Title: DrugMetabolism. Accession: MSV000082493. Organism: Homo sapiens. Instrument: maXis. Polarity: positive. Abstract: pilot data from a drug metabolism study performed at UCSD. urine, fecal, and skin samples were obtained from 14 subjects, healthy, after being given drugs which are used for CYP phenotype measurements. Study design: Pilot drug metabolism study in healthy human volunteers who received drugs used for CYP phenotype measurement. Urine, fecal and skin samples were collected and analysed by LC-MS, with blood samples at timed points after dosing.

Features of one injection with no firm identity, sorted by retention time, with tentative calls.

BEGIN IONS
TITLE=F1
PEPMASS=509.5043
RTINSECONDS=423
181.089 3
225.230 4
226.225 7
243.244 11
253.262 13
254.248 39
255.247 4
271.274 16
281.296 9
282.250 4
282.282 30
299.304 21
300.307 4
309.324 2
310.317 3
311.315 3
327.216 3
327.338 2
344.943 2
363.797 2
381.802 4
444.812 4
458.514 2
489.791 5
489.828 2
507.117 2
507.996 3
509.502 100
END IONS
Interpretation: [M+H]+ of C32H64N2O2; probably N-[2-(tetradecanoylamino)ethyl]hexadecanamide, CCCCCCCCCCCCCCCC(=O)NCCNC(=O)CCCCCCCCCCCCC or a near isomer. Confidence 0.73.
Candidates for C32H64N2O2 [M+H]+, with the chance of each: N-[2-(tetradecanoylamino)ethyl]hexadecanamide, CCCCCCCCCCCCCCCC(=O)NCCNC(=O)CCCCCCCCCCCCC, p=73% | something else, p=27%
Peak assignments: 509.502: precursor | 327.338: C20H43N2O+ | 309.324: C20H41N2+ | 299.304: C18H39N2O+ | 281.296: C18H37N2+ | 271.274: C16H35N2O+ | 254.248: C16H32NO+ | 253.262: C16H33N2+ | 243.244: C14H31N2O+ | 225.230: C14H29N2+

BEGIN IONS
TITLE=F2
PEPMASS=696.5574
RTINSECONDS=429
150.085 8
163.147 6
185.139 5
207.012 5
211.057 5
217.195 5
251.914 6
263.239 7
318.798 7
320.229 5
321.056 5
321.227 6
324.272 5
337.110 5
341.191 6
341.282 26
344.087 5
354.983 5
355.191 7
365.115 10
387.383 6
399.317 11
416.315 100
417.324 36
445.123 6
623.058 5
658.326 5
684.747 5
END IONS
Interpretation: Best ion formula, uncertain: C44H74NO5+. Confidence 0.62.
Candidates for C44H73NO5 [M+H]+, with the chance of each: CCCCCC=CCC=CCCCCCCCC(=O)OC1CCC2(C)C(CCC3C2CCC2(C)C(C(C)CCC(=O)NCC(=O)O)CCC32)C1, p=8% | CCCCCC=CCC=CCCCCCCCC(=O)OC(COC(=O)CCCCCCCC=CCCCCCCCC)Nc1cccc(O)c1 (in silico), p=4% | something else, p=88%
Peak assignments: 416.315: C26H42NO3+ | 387.383: C24H51O3+ | 341.282: C24H37O+ | 341.191: C25H25O+ | 217.195: C16H25+ | 163.147: C12H19+

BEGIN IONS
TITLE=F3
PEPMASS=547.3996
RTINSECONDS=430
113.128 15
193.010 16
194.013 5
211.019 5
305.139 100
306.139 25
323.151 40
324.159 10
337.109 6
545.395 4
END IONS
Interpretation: Ion C33H55O6+, likely [M+H]+ of C33H54O6; structure open. A better scan would help confirm this. Confidence 0.88.
Candidates for C33H54O6 [M+H]+, with the chance of each: Tris(2-ethylhexyl)trimellitate, CCCCC(CC)COC(=O)c1ccc(C(=O)OCC(CC)CCCC)c(C(=O)OCC(CC)CCCC)c1, p=26% | trioctyl benzene-1,2,4-tricarboxylate, CCCCCCCCOC(=O)c1ccc(C(=O)OCCCCCCCC)c(C(=O)OCCCCCCCC)c1, p=13% | tris(2-methylheptyl) benzene-1,2,4-tricarboxylate, CCCCCC(C)COC(=O)c1ccc(C(=O)OCC(C)CCCCC)c(C(=O)OCC(C)CCCCC)c1, p=13% | CCCCCC(C)COC(=O)c1ccc(C(=O)OCCC(C)CCCC)c(C(=O)OCCCCC(C)CC)c1, p=4% | trioctan-2-yl benzene-1,2,4-tricarboxylate, CCCCCCC(C)OC(=O)c1ccc(C(=O)OC(C)CCCCCC)c(C(=O)OC(C)CCCCCC)c1, p=3% | something else, p=41%
Peak assignments: 305.139: C17H21O5+ | 193.010: C9H5O5+

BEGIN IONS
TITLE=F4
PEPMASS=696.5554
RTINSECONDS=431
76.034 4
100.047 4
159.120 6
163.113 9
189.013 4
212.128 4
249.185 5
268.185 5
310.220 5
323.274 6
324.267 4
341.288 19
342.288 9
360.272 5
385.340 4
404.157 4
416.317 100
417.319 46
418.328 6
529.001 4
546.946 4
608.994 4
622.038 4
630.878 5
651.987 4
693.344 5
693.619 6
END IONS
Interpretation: Best ion formula, uncertain: C44H74NO5+. Confidence 0.78.
Candidates for C44H73NO5 [M+H]+, with the chance of each: CCCCCC=CCC=CCCCCCCCC(=O)OC1CCC2(C)C(CCC3C2CCC2(C)C(C(C)CCC(=O)NCC(=O)O)CCC32)C1, p=12% | CCCCCC=CCC=CCCCCCCCC(=O)OC(COC(=O)CCCCCCCC=CCCCCCCCCO)Nc1ccccc1 (in silico), p=4% | CCCCCC=CCC=CCCCCCCCC(=O)OC(COC(=O)CCCCCCCC=CCCCCCCCC)Nc1cccc(O)c1 (in silico), p=3% | something else, p=81%
Peak assignments: 418.328: C26H44NO3+ | 416.317: C26H42NO3+ | 360.272: C19H38NO5+ | 324.267: C23H34N+ | 323.274: C24H35+ | 249.185: C16H25O2+ | 212.128: C11H18NO3+ | 163.113: C11H15O+

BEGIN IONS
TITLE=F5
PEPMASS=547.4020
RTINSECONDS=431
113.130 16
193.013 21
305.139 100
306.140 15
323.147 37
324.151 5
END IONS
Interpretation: [M+H]+ of C33H54O6; a weak lead is Tris(2-ethylhexyl)trimellitate, CCCCC(CC)COC(=O)c1ccc(C(=O)OCC(CC)CCCC)c(C(=O)OCC(CC)CCCC)c1 or something close to it. A better scan would help confirm this. Confidence 0.54.
Candidates for C33H54O6 [M+H]+, with the chance of each: Tris(2-ethylhexyl)trimellitate, CCCCC(CC)COC(=O)c1ccc(C(=O)OCC(CC)CCCC)c(C(=O)OCC(CC)CCCC)c1, p=34% | trioctyl benzene-1,2,4-tricarboxylate, CCCCCCCCOC(=O)c1ccc(C(=O)OCCCCCCCC)c(C(=O)OCCCCCCCC)c1, p=15% | CCCCCC(C)COC(=O)c1ccc(C(=O)OCCC(C)CCCC)c(C(=O)OCCCCC(C)CC)c1, p=4% | tris(2-methylheptyl) benzene-1,2,4-tricarboxylate, CCCCCC(C)COC(=O)c1ccc(C(=O)OCC(C)CCCCC)c(C(=O)OCC(C)CCCCC)c1, p=4% | something else, p=43%
Peak assignments: 323.147: C17H23O6+ | 305.139: C17H21O5+ | 193.013: C9H5O5+

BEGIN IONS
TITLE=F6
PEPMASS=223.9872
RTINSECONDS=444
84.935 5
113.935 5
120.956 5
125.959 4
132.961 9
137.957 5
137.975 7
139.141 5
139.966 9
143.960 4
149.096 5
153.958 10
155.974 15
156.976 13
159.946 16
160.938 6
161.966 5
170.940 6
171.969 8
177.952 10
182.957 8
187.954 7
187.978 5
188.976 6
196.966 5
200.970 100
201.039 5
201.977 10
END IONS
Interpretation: Likely inorganic or metal-containing ion. A better scan would help confirm this. Confidence 0.78.

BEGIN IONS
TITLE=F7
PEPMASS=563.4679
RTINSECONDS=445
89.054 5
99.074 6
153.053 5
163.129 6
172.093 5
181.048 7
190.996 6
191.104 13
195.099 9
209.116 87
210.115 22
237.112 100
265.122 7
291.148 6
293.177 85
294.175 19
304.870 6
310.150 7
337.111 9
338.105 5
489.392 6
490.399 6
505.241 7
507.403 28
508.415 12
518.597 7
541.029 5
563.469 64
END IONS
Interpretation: Best ion formula, uncertain: C35H63O5+. Confidence 0.52.
Peak assignments: 563.469: precursor | 507.403: C31H55O5+ | 489.392: C31H53O4+ | 237.112: C13H17O4+ | 209.116: C12H17O3+ | 195.099: C11H15O3+ | 191.104: C12H15O2+ | 181.048: C9H9O4+ | 153.053: C8H9O3+

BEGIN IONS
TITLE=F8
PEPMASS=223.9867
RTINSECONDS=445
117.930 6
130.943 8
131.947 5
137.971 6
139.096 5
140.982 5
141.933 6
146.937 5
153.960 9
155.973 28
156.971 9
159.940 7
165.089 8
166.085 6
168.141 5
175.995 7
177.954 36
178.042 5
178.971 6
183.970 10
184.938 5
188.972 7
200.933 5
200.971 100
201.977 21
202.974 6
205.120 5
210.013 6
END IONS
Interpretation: Likely inorganic or metal-containing ion. A better scan would help confirm this. Confidence 0.78.

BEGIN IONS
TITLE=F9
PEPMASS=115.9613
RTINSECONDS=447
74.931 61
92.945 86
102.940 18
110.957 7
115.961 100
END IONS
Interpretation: Likely inorganic or metal-containing ion. Confidence 0.80.

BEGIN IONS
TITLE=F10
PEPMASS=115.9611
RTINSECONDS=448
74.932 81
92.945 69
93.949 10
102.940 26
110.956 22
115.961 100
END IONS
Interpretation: Likely inorganic or metal-containing ion. A better scan would help confirm this. Confidence 0.78.

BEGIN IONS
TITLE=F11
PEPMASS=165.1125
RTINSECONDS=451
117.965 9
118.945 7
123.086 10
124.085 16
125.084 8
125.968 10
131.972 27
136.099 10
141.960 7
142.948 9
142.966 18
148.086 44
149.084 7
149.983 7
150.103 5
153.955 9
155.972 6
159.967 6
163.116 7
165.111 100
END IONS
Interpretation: Composition C8H13N4+; not identified further. A better scan would help confirm this.

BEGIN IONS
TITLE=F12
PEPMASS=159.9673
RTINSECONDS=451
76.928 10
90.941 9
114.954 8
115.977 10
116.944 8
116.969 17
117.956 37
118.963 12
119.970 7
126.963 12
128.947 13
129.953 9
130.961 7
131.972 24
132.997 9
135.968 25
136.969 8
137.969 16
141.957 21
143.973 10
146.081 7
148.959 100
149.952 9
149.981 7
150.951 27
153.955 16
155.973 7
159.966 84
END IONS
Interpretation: Likely inorganic or metal-containing ion. A better scan would help confirm this. Confidence 0.78.

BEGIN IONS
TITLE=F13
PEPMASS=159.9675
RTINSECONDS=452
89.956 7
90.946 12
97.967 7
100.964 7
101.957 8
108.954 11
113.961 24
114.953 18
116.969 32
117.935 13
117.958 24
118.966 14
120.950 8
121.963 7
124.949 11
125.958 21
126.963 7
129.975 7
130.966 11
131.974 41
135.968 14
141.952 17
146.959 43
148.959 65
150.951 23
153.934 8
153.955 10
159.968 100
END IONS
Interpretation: Likely inorganic or metal-containing ion. A better scan would help confirm this. Confidence 0.78.

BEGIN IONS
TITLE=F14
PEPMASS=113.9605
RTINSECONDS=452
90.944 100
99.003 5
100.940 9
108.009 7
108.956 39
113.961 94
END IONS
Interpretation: Likely inorganic or metal-containing ion. Confidence 0.80.

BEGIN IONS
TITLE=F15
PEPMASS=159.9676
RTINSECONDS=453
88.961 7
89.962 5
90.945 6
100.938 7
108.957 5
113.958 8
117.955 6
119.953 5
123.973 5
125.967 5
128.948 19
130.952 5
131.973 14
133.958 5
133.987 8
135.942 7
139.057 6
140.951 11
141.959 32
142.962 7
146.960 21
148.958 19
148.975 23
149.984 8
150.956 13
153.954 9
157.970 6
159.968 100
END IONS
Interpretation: Likely inorganic or metal-containing ion. A better scan would help confirm this. Confidence 0.78.
